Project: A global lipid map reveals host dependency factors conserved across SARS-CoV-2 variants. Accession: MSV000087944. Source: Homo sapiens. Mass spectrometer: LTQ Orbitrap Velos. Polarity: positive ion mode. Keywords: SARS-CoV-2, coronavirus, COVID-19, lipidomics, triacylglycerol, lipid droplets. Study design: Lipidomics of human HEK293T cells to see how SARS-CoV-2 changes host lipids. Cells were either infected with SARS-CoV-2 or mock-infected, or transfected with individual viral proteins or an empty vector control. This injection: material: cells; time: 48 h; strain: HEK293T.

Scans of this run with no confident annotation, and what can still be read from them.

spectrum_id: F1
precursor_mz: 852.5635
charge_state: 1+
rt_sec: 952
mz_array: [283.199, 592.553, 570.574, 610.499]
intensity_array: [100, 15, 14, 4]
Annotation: Best ion formula, uncertain: C43H83NO13P+. This scan alone may not settle the call. Much of the strong signal is not assigned to this ion.

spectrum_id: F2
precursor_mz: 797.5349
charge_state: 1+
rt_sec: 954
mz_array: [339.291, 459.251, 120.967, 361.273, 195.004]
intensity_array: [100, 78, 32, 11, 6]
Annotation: Best ion formula, uncertain: C42H79NaO10P+.

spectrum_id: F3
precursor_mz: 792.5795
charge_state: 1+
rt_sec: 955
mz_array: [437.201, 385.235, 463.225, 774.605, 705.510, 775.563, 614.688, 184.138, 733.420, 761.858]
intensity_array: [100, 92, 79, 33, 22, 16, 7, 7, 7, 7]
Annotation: Best ion formula, uncertain: C42H83NO10P+. This scan alone may not settle the call. Much of the strong signal is not assigned to this ion.

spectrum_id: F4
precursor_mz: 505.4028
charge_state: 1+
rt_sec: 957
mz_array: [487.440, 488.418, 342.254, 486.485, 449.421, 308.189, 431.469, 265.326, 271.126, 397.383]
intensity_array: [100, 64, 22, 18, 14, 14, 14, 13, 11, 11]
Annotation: Best ion formula, uncertain: C30H53N2O4+. This scan alone may not settle the call. Much of the strong signal is not assigned to this ion.

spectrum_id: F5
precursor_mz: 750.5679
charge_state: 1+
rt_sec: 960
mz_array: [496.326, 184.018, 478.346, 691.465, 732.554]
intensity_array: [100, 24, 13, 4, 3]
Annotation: Best ion formula, uncertain: C40H81NO9P+. This scan alone may not settle the call. Much of the strong signal is not assigned to this ion.

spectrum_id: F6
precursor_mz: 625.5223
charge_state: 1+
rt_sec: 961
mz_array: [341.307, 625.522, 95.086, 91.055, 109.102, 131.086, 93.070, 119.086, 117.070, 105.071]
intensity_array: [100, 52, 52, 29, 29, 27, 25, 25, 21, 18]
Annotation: Best ion formula, uncertain: C41H69O4+.

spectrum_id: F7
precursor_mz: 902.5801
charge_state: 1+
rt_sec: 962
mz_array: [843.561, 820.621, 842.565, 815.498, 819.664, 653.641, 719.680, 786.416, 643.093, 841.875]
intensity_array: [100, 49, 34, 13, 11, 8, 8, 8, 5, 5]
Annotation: Best ion formula, uncertain: C47H85NO13P+.

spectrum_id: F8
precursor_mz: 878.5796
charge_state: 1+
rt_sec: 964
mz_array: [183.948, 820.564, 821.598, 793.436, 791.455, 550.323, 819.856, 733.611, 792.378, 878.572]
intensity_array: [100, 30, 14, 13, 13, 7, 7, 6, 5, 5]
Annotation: Best ion formula, uncertain: C45H85NO13P+. This scan alone may not settle the call.
